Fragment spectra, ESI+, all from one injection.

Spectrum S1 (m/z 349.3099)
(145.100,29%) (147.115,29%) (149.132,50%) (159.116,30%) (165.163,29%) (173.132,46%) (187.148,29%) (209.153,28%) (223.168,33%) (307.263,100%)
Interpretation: Best ion formula, uncertain: C23H41O2+. It comes off at 368 s.
Peak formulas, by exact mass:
  m/z 159.116 C12H15+
  m/z 165.163 C12H21+
  m/z 173.132 C13H17+
  m/z 187.148 C14H19+
  m/z 209.153 C13H21O2+
  m/z 223.168 C14H23O2+
  m/z 307.263 C20H35O2+ (C3H6 lost)

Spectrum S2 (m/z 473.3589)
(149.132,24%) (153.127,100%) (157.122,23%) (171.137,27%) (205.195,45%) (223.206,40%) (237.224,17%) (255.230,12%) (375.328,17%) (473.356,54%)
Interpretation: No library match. No formula scored well. Low-mass fragments fit 171.137 C10H19O2+, 153.127 C10H17O+. It comes off at 364 s.

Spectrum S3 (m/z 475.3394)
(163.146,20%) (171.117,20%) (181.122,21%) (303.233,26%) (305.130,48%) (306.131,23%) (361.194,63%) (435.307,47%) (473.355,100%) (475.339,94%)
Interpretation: Best ion formula, uncertain: C27H48NaO5+. This ion alone may not settle the call. It comes off at 343 s.

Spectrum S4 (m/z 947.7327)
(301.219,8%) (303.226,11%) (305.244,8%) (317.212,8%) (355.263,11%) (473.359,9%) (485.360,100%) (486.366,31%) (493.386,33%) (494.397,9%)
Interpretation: [2M+Na]+ of C29H50O4; a weak lead is 3-[(8Z,11Z,14Z)-icosa-8,11,14-trienoyl]oxynonanoic acid, CCCCCC=CCC=CCC=CCCCCCCC(=O)OC(CCCCCC)CC(=O)O or something close to it. Likely class: Fatty Acyls. This ion alone may not settle the call. It comes off at 366 s.
Peak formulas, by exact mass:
  m/z 305.244 C18H34NaO2+
  m/z 355.263 C24H35O2+
  m/z 473.359 C28H50NaO4+

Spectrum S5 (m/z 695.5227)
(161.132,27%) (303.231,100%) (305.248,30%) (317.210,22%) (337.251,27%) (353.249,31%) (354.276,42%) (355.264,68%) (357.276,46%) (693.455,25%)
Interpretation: Best ion formula, uncertain: C44H71O6+. It comes off at 359 s.
Peak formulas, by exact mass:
  m/z 303.231 C20H31O2+
  m/z 305.248 C20H33O2+
  m/z 317.210 C20H29O3+
  m/z 337.251 C24H33O+

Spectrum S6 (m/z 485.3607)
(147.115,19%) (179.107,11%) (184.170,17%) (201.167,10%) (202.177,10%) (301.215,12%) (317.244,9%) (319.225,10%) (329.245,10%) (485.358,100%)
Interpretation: [M+Na]+ of C29H50O4; a weak lead is 3-[(8Z,11Z,14Z)-icosa-8,11,14-trienoyl]oxynonanoic acid, CCCCCC=CCC=CCC=CCCCCCCC(=O)OC(CCCCCC)CC(=O)O or something close to it. Likely class: Fatty Acyls. This ion alone may not settle the call. It comes off at 365 s.
Peak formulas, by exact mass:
  m/z 179.107 C11H15O2+
  m/z 301.215 C20H29O2+
  m/z 317.244 C19H34NaO2+
  m/z 319.225 C20H31O3+
  m/z 329.245 C20H34NaO2+
  m/z 485.358 precursor

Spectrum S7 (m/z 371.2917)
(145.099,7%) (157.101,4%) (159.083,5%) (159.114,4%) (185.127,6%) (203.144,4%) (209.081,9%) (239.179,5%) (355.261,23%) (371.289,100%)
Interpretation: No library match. No formula scored well. Low-mass fragments fit 157.101 C12H13+. It comes off at 368 s.

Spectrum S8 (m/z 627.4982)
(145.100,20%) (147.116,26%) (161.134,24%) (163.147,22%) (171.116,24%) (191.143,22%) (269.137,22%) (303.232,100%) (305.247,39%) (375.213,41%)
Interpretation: The ion is C40H67O5+. It comes off at 350 s.

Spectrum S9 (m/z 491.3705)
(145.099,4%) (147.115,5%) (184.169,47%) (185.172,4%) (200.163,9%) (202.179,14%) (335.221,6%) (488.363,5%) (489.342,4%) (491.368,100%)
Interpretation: Best ion formula, uncertain: C28H52NaO5+. This ion alone may not settle the call. It comes off at 361 s.

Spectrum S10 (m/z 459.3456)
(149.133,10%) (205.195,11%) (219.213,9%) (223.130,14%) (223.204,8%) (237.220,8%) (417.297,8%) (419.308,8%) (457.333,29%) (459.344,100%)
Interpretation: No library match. No formula scored well. Precursor loses C3H6 to 417.297. It comes off at 348 s.

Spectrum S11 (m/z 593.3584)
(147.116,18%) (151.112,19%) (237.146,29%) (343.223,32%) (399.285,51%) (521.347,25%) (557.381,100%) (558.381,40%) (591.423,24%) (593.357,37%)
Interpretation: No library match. No formula scored well. Precursor loses HCl to 557.381. It comes off at 343 s.

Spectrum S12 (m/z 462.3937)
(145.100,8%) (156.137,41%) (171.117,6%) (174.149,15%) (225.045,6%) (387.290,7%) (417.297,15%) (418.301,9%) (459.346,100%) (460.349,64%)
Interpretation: Best ion formula, uncertain: C29H52NO3+. Much of the strong signal is not assigned to this ion. It comes off at 346 s.

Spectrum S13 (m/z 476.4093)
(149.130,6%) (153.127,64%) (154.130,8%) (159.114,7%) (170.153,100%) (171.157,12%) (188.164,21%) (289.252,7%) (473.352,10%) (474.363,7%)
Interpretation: Likely formula C30H53NO3 ([M+H]+, ion C30H54NO3+). It comes off at 360 s.
Peak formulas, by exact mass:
  m/z 153.127 C10H17O+
  m/z 170.153 C10H20NO+
  m/z 188.164 C10H22NO2+
  m/z 289.252 C20H33O+

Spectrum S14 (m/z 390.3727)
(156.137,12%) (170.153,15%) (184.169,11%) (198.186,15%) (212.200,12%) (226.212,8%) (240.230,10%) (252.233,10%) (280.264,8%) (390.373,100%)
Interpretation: Best ion formula, uncertain: C26H48NO+. It comes off at 356 s.
Peak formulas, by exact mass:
  m/z 170.153 C10H20NO+
  m/z 184.169 C11H22NO+
  m/z 198.186 C12H24NO+
  m/z 212.200 C13H26NO+
  m/z 252.233 C16H30NO+
  m/z 280.264 C18H34NO+
  m/z 390.373 precursor
Ranked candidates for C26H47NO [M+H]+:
  N-octyloctadeca-9,12,15-trienamide, CCC=CCC=CCC=CCCCCCCCC(=O)NCCCCCCCC (17%)
  not listed (83%)

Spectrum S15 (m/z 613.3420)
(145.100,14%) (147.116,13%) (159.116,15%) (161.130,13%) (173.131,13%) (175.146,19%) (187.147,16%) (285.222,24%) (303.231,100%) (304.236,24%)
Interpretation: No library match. No formula scored well. Low-mass fragments fit 159.116 C12H15+. It comes off at 335 s.

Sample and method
Mass spectrometer: maXis
Study design: Synthetic mixtures of acyl esters were made by esterification with fatty acids of different chain lengths and analysed by LC-MS/MS to create reference MS/MS spectra. These spectra support reverse metabolomics searches of public data. No biological comparison is designed.
Material: synthetic acyl ester mixture with fatty acid C20:3
Run type: standard
Method: LC-MS/MS, maXis Q-ToF, positive mode
Project: Synthetic mixtures of acyl esters
Repository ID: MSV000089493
